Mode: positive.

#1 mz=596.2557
strong (>30%): 126.022 [C2H8NO3S+] 319.242 [C24H31+] 337.252 [C24H33O+] 462.267 [C22H40NO9+] 463.270
medium (5-30%): 159.117 [C12H15+] 185.132 [C14H17+] 199.148 [C15H19+] 208.064 [C7H14NO4S+] 209.133 [C16H17+] 213.164 [C16H21+] 227.144 [C16H19O+] 227.179 [C17H23+] 241.195 [C18H25+] 320.245 338.255 464.283 480.277 [C22H42NO10+]
weak (<5%): 147.117 [C11H15+] 161.132 [C12H17+] 211.148 [C16H19+] 229.159 [C16H21O+]
ID: Tentatively 3-Sulfocholyltaurine, CC(CCC(=O)NCCS(=O)(=O)O)C1CCC2C3C(O)CC4CC(OS(=O)(=O)O)CCC4(C)C3CC(O)C12C or a related isomer (C26H45NO10S2, [M+H]+). Likely class: Steroids and steroid derivatives. Confidence 0.52. tR 82 s.
Structure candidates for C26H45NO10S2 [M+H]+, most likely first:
- 3-Sulfocholyltaurine, CC(CCC(=O)NCCS(=O)(=O)O)C1CCC2C3C(O)CC4CC(OS(=O)(=O)O)CCC4(C)C3CC(O)C12C 40%
- CC(CCC(=O)NCCS(=O)(=O)O)C1CCC2C3C(OS(=O)(=O)O)CC4CC(O)CCC4(C)C3CC(O)C12C 13%
- CC(CCC(=O)NCCS(=O)(=O)O)C1CCC2C3C(OS(=O)(=O)O)C(O)C4CC(O)CCC4(C)C3CCC12C 6%
- not listed 41%

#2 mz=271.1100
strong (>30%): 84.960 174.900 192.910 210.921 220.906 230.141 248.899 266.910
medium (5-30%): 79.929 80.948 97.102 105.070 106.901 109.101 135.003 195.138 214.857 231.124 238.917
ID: Unassigned. tR 95 s.

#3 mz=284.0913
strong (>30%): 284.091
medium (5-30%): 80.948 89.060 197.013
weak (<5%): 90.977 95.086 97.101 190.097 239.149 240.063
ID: Unassigned. tR 99 s.

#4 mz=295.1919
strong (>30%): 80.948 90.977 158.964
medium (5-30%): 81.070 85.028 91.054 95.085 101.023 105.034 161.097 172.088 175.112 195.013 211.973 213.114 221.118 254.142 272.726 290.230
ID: Ion formula probably C17H27O4+. This scan alone may not settle the call. Some main peaks are unassigned, so the spectrum may be mixed. tR 121 s.

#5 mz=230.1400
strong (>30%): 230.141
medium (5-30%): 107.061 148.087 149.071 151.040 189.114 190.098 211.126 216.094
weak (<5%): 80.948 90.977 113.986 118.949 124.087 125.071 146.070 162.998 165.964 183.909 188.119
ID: Ion formula probably C12H16N5+. This scan alone may not settle the call. tR 127 s.

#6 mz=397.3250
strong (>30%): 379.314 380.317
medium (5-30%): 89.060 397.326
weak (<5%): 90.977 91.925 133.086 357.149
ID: Precursor loses H2O to 379.314. tR 132 s.

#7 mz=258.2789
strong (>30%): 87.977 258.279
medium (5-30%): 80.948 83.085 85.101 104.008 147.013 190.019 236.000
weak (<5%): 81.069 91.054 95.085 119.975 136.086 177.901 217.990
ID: Ion formula probably C16H36NO+. This scan alone may not settle the call. tR 136 s.

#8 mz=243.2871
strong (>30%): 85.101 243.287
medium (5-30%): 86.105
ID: The ion is C16H36N+. Likely class: Organonitrogen compounds. The selected precursor is its M+1 isotope peak. Confidence 0.98. tR 138 s.

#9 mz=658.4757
strong (>30%): 89.060 [C4H9O2+] 133.086 [C6H13O3+]
medium (5-30%): 85.101 [C6H13+] 87.044 [C4H7O2+] 90.977 115.075 [C6H11O2+] 117.091 [C6H13O2+] 121.901 175.133 [C9H19O3+] 177.112 [C8H17O4+] 297.913 411.301 500.535 658.476 [precursor]
weak (<5%): 80.948 99.117 [C7H15+] 140.068 185.036 278.772 333.399 449.273 453.113
ID: Likely formula C32H64O12 ([M+NH4]+, ion C32H68NO12+). This scan alone may not settle the call. Confidence 0.89. tR 149 s.
Structure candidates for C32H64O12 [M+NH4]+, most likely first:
- CCCCCCCCCCCC(=O)OCCOCCOCCOCCOCCOCCOCCOCCOCCOCCO 5%
- CCCCCCCCCCOCCOCCOCCOCCOCCOCCOCCOCCOCCOCCOC(C)=O 4%
- CCCCCCCCCCCCOCCOCCOCCOCCOCCOCCOCCOCCOCCOCC(=O)O 3%
- CCCCCCCCCCCOCCOCCOCCOCCOCCOCCOCCOCCOCCOCCC(=O)O (in silico) 3%
- not listed 85%

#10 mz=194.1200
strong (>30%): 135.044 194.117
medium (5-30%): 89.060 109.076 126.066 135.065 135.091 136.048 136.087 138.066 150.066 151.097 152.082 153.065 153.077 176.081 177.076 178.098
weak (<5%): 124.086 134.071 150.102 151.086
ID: Ion formula probably C11H16NO2+. tR 155 s.

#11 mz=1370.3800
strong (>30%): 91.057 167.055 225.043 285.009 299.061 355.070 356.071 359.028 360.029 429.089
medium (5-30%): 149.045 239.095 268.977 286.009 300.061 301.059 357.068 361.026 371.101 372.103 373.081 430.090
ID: Reads as siloxane background ion. Confidence 0.95. tR 158 s.

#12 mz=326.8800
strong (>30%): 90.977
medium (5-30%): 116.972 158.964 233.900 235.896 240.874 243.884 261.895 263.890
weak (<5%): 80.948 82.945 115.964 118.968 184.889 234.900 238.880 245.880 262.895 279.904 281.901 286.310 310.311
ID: Reads as inorganic or metal-containing ion. Confidence 0.80. tR 168 s.

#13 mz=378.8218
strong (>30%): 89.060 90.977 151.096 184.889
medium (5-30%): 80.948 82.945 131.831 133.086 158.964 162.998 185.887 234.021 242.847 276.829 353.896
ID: Reads as inorganic or metal-containing ion. Confidence 0.80. tR 172 s.

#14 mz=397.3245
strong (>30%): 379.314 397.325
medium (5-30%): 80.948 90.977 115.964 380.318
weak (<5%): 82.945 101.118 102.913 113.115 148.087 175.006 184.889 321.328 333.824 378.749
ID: Precursor loses H2O to 379.314. Formula candidates: C23H45N2OS+ 0.10. tR 173 s.

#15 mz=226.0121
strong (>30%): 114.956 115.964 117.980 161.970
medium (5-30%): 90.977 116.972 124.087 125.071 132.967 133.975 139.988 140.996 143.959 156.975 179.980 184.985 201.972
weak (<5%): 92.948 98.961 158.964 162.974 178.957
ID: Reads as inorganic or metal-containing ion. Confidence 0.80. tR 175 s.

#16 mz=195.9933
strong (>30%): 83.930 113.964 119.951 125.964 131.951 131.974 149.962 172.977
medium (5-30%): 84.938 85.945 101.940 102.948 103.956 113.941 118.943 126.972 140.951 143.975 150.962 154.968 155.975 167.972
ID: Reads as inorganic or metal-containing ion. Confidence 0.80. tR 180 s.

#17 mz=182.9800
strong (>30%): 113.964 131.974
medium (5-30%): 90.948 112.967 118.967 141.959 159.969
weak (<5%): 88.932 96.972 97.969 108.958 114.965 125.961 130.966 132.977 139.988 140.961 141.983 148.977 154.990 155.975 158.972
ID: Reads as inorganic or metal-containing ion. Confidence 0.80. tR 181 s.

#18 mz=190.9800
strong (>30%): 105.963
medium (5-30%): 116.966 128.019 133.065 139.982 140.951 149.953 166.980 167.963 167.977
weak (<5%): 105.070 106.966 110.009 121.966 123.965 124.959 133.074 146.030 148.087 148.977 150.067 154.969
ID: Reads as inorganic or metal-containing ion. Confidence 0.80. tR 198 s.

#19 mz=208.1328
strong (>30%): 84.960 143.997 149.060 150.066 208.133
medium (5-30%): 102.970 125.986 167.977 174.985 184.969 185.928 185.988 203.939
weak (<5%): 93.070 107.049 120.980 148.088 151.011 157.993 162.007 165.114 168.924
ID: Ion formula probably C12H18NO2+. Some main peaks are unassigned, so the spectrum may be mixed. tR 235 s.

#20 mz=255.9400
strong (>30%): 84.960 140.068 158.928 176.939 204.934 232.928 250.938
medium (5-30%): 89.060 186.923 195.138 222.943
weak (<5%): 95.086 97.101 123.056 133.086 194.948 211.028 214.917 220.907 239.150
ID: Reads as inorganic or metal-containing ion. Confidence 0.80. tR 272 s.

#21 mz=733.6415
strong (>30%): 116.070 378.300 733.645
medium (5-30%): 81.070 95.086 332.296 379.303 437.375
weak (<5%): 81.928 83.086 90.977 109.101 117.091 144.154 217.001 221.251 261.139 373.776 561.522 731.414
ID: No confident match or formula. tR 326 s.

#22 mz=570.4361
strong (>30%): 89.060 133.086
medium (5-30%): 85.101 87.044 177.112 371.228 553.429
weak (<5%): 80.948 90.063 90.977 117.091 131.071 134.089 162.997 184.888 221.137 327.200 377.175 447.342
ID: Formula candidates: C32H60NO7+ 0.59. Under C32H60NO7+: assigned ions: 87.044 C4H7O2+, 85.101 C6H13+. tR 332 s.

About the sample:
Instrument: Q Exactive
Run type: blank
Dataset: ONR MouseStudy
